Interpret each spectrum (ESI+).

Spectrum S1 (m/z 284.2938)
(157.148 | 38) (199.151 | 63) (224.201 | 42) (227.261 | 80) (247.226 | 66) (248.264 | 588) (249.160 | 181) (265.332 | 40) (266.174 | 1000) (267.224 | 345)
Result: Best ion formula, uncertain: C18H38NO+. Some main peaks are unassigned, so the spectrum may be mixed. Eluted at 79.2 min.

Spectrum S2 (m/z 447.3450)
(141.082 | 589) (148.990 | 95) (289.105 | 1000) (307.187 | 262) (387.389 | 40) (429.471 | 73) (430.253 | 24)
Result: Best ion formula, uncertain: C28H47O4+. A better scan would help confirm this. Some main peaks are unassigned, so the spectrum may be mixed. Eluted at 79.2 min.

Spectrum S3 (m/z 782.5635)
(184.063 | 117) (577.645 | 24) (599.595 | 141) (602.771 | 22) (620.707 | 28) (723.518 | 1000)(C41H74NO7P+•) (764.532 | 24)
Result: A weak lead: PC 36:4, C44H80NO8P, [M+H]+. Eluted at 79.3 min.

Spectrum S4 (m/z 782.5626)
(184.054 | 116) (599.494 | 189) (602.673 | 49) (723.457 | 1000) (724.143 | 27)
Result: The ion is C42H82NNaO8P+. A better scan would help confirm this. Some main peaks are unassigned, so the spectrum may be mixed. Eluted at 78.2 min.

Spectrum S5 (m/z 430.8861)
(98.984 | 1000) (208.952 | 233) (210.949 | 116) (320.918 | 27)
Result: Reads as inorganic or metal-containing ion. Eluted at 78.9 min.

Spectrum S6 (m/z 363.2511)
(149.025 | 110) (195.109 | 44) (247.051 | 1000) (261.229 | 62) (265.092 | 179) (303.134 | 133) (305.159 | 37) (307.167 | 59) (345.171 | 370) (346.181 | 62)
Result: The ion is C22H35O4+. A better scan would help confirm this. Some main peaks are unassigned, so the spectrum may be mixed. Eluted at 78.2 min.

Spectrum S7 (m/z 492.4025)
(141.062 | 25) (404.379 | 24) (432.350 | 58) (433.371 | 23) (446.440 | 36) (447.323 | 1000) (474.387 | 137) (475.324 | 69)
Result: Best ion formula, uncertain: C30H54NO4+. A better scan would help confirm this. Some main peaks are unassigned, so the spectrum may be mixed. Eluted at 78.1 min.

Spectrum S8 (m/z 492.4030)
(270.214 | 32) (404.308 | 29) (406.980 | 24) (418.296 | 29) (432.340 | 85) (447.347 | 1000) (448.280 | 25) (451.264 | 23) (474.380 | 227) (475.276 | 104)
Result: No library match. Tentative formulas, best first: C30H54NO4+ 0.13. Losses from the precursor: C2H7N to 447.347. Eluted at 79.2 min.

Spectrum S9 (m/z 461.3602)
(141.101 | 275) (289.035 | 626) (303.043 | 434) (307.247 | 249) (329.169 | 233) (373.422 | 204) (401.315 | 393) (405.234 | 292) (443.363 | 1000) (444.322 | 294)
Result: Best ion formula, uncertain: C29H49O4+. A better scan would help confirm this. Some main peaks are unassigned, so the spectrum may be mixed. Eluted at 78.9 min.

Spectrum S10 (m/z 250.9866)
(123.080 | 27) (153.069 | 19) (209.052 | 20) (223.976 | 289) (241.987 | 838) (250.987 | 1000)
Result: Reads as inorganic or metal-containing ion. Eluted at 79.1 min.

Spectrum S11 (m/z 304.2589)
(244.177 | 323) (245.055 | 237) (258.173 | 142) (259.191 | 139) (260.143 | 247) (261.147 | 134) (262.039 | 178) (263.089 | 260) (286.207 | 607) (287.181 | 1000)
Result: The ion is C18H35NNaO+. Another ion of the same compound would help confirm this. Some main peaks are unassigned, so the spectrum may be mixed. Eluted at 78.5 min.

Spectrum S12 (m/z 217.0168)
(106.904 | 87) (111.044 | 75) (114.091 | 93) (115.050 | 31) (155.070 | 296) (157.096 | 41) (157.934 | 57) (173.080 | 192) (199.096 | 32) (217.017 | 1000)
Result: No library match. Formula: undetermined. Eluted at 78.9 min.

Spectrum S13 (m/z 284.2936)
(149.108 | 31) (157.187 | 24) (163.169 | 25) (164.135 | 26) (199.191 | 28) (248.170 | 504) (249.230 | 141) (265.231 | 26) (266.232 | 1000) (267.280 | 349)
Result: Best ion formula, uncertain: C18H38NO+. Some main peaks are unassigned, so the spectrum may be mixed. Eluted at 78.1 min.

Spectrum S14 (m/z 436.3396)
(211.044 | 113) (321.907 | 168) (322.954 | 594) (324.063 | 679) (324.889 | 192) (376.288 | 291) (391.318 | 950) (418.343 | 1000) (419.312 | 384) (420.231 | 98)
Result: Best ion formula, uncertain: C26H46NO4+. Eluted at 77.9 min.

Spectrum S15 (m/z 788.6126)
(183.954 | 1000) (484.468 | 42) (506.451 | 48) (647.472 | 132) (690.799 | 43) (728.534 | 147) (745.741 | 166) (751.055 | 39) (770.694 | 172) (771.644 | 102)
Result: Best ion formula, uncertain: C44H87NO8P+. Eluted at 79.1 min.

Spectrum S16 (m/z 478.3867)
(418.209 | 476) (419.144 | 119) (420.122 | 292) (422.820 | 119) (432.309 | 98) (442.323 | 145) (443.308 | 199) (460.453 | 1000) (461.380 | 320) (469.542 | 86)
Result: Best ion formula, uncertain: C29H52NO4+. Some main peaks are unassigned, so the spectrum may be mixed. Eluted at 78.6 min.

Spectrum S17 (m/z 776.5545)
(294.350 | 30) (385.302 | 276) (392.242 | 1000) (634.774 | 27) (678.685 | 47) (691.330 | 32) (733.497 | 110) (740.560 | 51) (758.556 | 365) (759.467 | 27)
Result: Best ion formula, uncertain: C45H79NO7P+. A better scan would help confirm this. Eluted at 78.7 min.

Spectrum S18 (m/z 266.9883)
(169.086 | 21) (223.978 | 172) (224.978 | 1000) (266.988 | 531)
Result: Reads as inorganic or metal-containing ion. Eluted at 79.0 min.

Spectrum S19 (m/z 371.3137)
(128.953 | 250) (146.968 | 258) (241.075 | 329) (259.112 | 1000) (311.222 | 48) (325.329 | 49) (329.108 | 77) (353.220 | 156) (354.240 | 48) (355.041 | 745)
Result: The ion is C22H43O4+. A better scan would help confirm this. Some main peaks are unassigned, so the spectrum may be mixed. Eluted at 78.2 min.

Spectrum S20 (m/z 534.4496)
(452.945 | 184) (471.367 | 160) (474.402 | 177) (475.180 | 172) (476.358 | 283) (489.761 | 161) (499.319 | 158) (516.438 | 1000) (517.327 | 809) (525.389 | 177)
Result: Best ion formula, uncertain: C33H60NO4+. Eluted at 79.3 min.

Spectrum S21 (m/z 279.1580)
(95.085 | 164)(C7H11+) (109.101 | 273)(C8H13+) (121.101 | 195)(C9H13+) (123.080 | 184)(C8H11O+) (123.117 | 160)(C9H15+) (135.117 | 163)(C10H15+) (137.133 | 146)(C10H17+) (149.023 | 1000)(C8H5O3+) (151.148 | 164)(C11H19+) (261.219 | 348)
Result: Ion C16H23O4+, likely [M+H]+ of C16H22O4; structure open. Likely class: Benzene and substituted derivatives. A better scan would help confirm this. Eluted at 78.7 min.
Candidates for C16H22O4 [M+H]+, with the chance of each: Dibutyl phthalate, CCCCOC(=O)c1ccccc1C(=O)OCCCC, p=0.30; Diisobutyl phthalate, CC(C)COC(=O)c1ccccc1C(=O)OCC(C)C, p=0.06; none of these, p=0.64

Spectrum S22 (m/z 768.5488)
(627.596 | 1000)(C42H77NO2+•) (628.365 | 33) (670.680 | 52) (683.540 | 21) (708.843 | 27) (709.773 | 70) (725.650 | 185) (750.629 | 66) (751.569 | 43)
Result: A weak lead: PE 38:4, C43H78NO8P, [M+H]+. A better scan would help confirm this. Eluted at 78.5 min.

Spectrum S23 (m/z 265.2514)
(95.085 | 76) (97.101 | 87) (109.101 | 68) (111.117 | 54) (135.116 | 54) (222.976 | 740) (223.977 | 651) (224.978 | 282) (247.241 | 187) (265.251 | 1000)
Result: The ion is C18H33O+. Eluted at 78.4 min.

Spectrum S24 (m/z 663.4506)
(439.202 | 140)(C26H32O4P+) (495.264 | 1000)(C30H40O4P+) (551.327 | 663)(C34H48O4P+) (607.389 | 163)(C38H56O4P+)
Result: [M+H]+ of C42H63O4P, probably Tris(2,4-di-tert-butylphenyl)phosphate, CC(C)(C)c1ccc(OP(=O)(Oc2ccc(C(C)(C)C)cc2C(C)(C)C)Oc2ccc(C(C)(C)C)cc2C(C)(C)C)c(C(C)(C)C)c1. Likely class: Organic phosphoric acids and derivatives. Eluted at 78.7 min.
Candidates for C42H63O4P [M+H]+, with the chance of each: Tris(2,4-di-tert-butylphenyl)phosphate, CC(C)(C)c1ccc(OP(=O)(Oc2ccc(C(C)(C)C)cc2C(C)(C)C)Oc2ccc(C(C)(C)C)cc2C(C)(C)C)c(C(C)(C)C)c1, p=0.80; tris(3,5-ditert-butylphenyl) phosphate, CC(C)(C)c1cc(OP(=O)(Oc2cc(C(C)(C)C)cc(C(C)(C)C)c2)Oc2cc(C(C)(C)C)cc(C(C)(C)C)c2)cc(C(C)(C)C)c1, p=0.04; none of these, p=0.16

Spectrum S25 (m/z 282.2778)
(95.085 | 105)(C7H11+) (97.101 | 159)(C7H13+) (109.101 | 99)(C8H13+) (111.117 | 120)(C8H15+) (114.091 | 122)(C6H12NO+) (135.116 | 135)(C10H15+) (149.132 | 112)(C11H17+) (247.241 | 372)(C18H31+) (265.252 | 332)(C18H33O+) (282.278 | 1000)(C18H36NO+ precursor)
Result: A weak lead: FA 18:1 amide, C18H35NO, [M+H]+. Eluted at 78.6 min.

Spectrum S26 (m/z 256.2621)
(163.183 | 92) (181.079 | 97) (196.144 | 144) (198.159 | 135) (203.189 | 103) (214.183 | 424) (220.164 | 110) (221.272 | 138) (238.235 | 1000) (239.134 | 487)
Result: Best ion formula, uncertain: C16H34NO+. Some main peaks are unassigned, so the spectrum may be mixed. Eluted at 78.5 min.

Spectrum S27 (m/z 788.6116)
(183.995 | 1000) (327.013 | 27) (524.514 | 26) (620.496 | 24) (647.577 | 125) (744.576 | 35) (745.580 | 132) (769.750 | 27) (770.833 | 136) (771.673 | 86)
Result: A weak lead: PC 36:1, C44H86NO8P, [M+H]+. Eluted at 78.0 min.

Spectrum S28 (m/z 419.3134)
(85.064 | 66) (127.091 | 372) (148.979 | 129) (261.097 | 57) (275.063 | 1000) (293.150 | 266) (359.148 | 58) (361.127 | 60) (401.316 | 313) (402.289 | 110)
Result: Best ion formula, uncertain: C26H43O4+. A better scan would help confirm this. Some main peaks are unassigned, so the spectrum may be mixed. Eluted at 78.8 min.

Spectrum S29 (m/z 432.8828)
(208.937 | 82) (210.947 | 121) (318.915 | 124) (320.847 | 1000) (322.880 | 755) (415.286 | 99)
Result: Reads as inorganic or metal-containing ion. A better scan would help confirm this. Eluted at 78.5 min.

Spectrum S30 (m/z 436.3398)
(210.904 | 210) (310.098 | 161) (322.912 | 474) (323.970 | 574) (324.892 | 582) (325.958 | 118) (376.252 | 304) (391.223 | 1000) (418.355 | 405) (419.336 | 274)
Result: Best ion formula, uncertain: C26H46NO4+. Some main peaks are unassigned, so the spectrum may be mixed. Eluted at 79.3 min.

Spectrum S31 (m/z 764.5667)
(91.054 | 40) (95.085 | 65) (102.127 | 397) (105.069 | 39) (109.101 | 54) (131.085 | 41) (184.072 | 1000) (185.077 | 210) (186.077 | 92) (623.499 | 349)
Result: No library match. Formula: undetermined. Small ions: 109.101 C8H13+, 102.127 C6H16N+, 95.085 C7H11+. Eluted at 78.3 min.

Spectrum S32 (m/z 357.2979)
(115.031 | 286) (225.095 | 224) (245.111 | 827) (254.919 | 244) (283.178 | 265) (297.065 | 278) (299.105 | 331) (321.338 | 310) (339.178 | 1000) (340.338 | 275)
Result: The ion is C21H41O4+. A better scan would help confirm this. Some main peaks are unassigned, so the spectrum may be mixed. Eluted at 78.0 min.

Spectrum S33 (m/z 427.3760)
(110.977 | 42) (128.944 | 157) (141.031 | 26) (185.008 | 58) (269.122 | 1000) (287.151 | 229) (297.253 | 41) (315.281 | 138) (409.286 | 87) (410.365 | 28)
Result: The ion is C26H51O4+. A better scan would help confirm this. Some main peaks are unassigned, so the spectrum may be mixed. Eluted at 78.8 min.

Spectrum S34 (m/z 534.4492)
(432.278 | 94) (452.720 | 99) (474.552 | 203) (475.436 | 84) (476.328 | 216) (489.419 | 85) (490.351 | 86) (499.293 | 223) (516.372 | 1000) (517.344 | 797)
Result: Best ion formula, uncertain: C33H60NO4+. A better scan would help confirm this. Some main peaks are unassigned, so the spectrum may be mixed. Eluted at 78.1 min.

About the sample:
Species: Mus musculus
Mass spectrometer: LTQ Orbitrap Velos
Sample metadata: method: LC-MS/MS lipidomics, positive mode, C18 150 mm; treatment: wild-type West Nile virus; material: brain cortex; extract: MPLEx chloroform/methanol, lipid phase; strain: C57BL/6J; time: 4 days
Study: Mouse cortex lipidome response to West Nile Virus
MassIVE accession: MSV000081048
